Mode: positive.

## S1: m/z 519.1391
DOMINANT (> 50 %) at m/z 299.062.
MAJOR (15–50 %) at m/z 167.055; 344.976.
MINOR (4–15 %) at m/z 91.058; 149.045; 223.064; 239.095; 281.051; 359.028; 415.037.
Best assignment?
Reads as siloxane background ion. Confidence 0.95. Observed at 23.4 min.

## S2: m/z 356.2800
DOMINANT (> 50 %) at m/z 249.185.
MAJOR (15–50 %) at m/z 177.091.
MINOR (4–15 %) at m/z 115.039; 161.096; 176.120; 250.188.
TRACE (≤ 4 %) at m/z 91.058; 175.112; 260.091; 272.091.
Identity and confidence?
Ion C20H38NO4+, likely [M+NH4]+ of C20H34O4; structure open. Some main peaks are unassigned, so the spectrum may be mixed. Observed at 23.4 min.

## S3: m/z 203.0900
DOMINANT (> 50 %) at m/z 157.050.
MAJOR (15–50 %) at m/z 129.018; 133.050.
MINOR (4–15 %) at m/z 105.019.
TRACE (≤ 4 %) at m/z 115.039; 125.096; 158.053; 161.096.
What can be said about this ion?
Neutral losses: C2H6O to 157.050. By mass alone: 105.019 C3H5O4+. No formula scored well. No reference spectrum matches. Observed at 23.5 min.

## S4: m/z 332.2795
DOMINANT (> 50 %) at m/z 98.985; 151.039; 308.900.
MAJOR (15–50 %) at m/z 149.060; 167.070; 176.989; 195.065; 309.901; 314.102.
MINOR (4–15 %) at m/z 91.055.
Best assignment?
Tentative composition C18H38NO4+. This spectrum alone may not be enough to confirm it. Some main peaks are unassigned, so the spectrum may be mixed. Observed at 23.6 min.

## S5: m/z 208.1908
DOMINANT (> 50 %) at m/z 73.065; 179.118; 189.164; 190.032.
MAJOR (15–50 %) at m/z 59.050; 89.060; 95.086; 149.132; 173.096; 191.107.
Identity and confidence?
Ion C10H26NO3+, likely [M+NH4]+ of C10H22O3; structure open. Observed at 23.6 min.

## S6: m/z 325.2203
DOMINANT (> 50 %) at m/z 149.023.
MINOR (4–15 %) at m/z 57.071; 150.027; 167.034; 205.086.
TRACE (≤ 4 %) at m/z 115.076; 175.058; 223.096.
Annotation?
Tentative composition C18H30NO4+. The selected precursor is its M+1 isotope peak. Confidence 0.55. Observed at 23.6 min.

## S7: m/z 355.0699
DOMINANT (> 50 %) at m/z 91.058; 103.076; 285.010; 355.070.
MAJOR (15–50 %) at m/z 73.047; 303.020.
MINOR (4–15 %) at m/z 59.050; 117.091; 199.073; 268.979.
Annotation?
By mass alone: 117.091 C6H13O2+, 103.076 C5H11O2+, 59.050 C3H7O+. No formula scored well. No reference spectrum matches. Observed at 23.6 min.

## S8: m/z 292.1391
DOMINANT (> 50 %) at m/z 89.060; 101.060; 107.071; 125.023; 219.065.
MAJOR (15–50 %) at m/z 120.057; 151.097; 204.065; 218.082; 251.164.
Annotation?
Tentative composition C12H22NO7+. Confidence 0.79. Observed at 23.7 min.
Assigned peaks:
  204.065 = C11H10NO3+ (CH12O4 lost)
  151.097 = C6H15O4+
  125.023 = C6H5O3+
  120.057 = C8H8O+•
  107.071 = C4H11O3+
  101.060 = C5H9O2+
  89.060 = C4H9O2+

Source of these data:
Species: Aspergillus nidulans
Instrument: Q Exactive
Preparation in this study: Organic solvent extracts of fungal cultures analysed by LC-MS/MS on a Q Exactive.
Extract: organic solvent extract
Genotype: rpdA knockdown
Strain: FGSC A4
Project: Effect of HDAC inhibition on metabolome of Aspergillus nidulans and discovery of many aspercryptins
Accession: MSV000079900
